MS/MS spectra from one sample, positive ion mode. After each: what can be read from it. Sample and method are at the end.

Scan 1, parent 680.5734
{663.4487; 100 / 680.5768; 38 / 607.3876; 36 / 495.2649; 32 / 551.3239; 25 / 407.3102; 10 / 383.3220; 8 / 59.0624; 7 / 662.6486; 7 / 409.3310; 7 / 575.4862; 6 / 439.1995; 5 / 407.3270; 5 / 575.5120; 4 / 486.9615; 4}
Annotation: Tentative composition C41H78NO6+. A better scan would help confirm this. Much of the strong signal is not assigned to this ion. Elutes at 519 s.

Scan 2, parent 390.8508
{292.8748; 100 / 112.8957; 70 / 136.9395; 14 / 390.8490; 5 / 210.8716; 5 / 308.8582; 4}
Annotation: Reads as inorganic or metal-containing ion. Elutes at 25 s.

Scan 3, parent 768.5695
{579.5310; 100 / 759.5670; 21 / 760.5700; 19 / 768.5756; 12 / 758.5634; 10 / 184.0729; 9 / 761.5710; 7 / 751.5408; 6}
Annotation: Tentative composition C44H81NO7P+. What was isolated is the M+2 isotope of that ion. Elutes at 384 s.

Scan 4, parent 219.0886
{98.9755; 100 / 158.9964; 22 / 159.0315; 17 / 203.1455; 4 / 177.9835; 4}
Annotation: Reads as metal adduct ion. Elutes at 240 s.

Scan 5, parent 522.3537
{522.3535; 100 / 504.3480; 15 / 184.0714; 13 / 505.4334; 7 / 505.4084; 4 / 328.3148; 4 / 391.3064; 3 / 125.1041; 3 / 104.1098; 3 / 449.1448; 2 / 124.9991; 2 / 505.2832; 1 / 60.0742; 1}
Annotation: Composition C26H53NO7P+; not identified further. Elutes at 186 s.

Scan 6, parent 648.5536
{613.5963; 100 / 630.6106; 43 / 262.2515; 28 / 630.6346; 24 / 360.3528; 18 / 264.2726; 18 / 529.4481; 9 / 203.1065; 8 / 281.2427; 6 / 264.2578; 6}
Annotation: Reads as inorganic or metal-containing ion. Elutes at 537 s.

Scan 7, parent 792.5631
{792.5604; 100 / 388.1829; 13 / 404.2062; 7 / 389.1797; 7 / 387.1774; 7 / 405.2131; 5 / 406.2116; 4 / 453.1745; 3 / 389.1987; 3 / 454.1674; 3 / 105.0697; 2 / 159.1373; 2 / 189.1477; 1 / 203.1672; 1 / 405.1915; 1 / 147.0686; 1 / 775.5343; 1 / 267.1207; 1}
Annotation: Small ions: 105.0697 C8H9+. Elutes at 35 s.

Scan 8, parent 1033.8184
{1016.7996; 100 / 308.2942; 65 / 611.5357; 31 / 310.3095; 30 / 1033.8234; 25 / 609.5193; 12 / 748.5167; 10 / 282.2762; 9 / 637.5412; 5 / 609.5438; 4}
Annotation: Tentative composition C61H114N2O8P+. Elutes at 521 s.
Chance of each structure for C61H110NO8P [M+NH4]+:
CCC=CCC=CCC=CCC=CCC=CCCCCCCCCCCCCCCCCCCCCCC(=O)OCC(O)COP(=O)(O)OCCNC(=O)CCCCCCCCCC=CCCCCCC (0.14)
CCCCC=CCCCCCCCCCCCCOCC(COP(=O)(O)OCCNC(=O)CCCCCCCCCC=CCCCCCC)OC(=O)CCCC=CCC=CCC=CCC=CCCCCC (0.12)
other (0.74)
Peak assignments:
1033.8234: C61H114N2O8P+ precursor
1016.7996: C61H111NO8P+ (loss of NH3)
609.5438: C38H73O5+
310.3095: C20H40NO+
308.2942: C20H38NO+

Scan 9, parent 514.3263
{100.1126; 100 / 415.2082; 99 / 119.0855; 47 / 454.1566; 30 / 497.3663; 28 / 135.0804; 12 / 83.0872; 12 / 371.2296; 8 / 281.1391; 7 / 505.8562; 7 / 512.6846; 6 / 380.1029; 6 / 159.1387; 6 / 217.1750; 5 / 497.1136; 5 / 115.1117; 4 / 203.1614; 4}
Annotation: Small ions: 159.1387 C9H19O2+, 119.0855 C9H11+, 100.1126 C6H14N+. Elutes at 49 s.

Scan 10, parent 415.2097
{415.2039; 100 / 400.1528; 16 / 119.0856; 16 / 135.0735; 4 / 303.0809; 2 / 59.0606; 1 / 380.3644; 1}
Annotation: Small ions: 119.0856 C9H11+, 59.0606 C2H7N2+. Elutes at 197 s.

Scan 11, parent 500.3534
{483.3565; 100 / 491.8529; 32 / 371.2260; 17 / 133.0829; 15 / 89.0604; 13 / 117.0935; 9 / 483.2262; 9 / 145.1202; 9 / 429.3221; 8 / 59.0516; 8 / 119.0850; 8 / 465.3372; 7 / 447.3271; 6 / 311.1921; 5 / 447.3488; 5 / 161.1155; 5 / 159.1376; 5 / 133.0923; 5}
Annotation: Small ions: 119.0850 C9H11+, 89.0604 C4H9O2+. Elutes at 44 s.

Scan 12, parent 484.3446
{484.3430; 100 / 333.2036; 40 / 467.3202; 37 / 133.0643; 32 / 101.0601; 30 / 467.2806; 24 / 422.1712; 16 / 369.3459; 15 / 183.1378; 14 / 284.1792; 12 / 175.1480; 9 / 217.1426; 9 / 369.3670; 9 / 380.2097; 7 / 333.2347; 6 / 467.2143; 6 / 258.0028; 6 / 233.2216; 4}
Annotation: Losses from the precursor: NH3 to 467.3202. Small ions: 101.0601 C5H9O2+. Elutes at 182 s.

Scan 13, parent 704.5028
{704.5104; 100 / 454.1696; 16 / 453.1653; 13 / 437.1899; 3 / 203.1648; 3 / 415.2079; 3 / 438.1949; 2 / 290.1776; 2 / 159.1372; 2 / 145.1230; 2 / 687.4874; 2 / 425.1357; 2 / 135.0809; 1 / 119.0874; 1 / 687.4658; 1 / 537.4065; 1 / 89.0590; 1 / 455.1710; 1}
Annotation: Small ions: 145.1230 C8H17O2+, 135.0809 C9H11O+, 89.0590 C4H9O2+. Elutes at 36 s.

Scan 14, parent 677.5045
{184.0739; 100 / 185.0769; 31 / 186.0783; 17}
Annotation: Formula candidates: C39H69N2O7+ (score 0.17, explains 81%). Elutes at 313 s.

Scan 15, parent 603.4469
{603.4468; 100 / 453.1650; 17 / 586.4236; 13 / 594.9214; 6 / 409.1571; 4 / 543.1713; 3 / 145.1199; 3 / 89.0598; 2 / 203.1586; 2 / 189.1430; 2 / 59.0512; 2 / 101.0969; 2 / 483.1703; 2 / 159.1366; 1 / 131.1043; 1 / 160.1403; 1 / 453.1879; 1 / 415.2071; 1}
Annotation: Losses from the precursor: NH3 to 586.4236. Small ions: 101.0969 C6H13O+, 89.0598 C4H9O2+. Elutes at 41 s.

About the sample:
Species: Homo sapiens
Run details: time: 3 months; method: positive mode; treatment: aromatase inhibitor therapy; material: serum; clinical group: stopped therapy within 6 months due to arthralgia
Project: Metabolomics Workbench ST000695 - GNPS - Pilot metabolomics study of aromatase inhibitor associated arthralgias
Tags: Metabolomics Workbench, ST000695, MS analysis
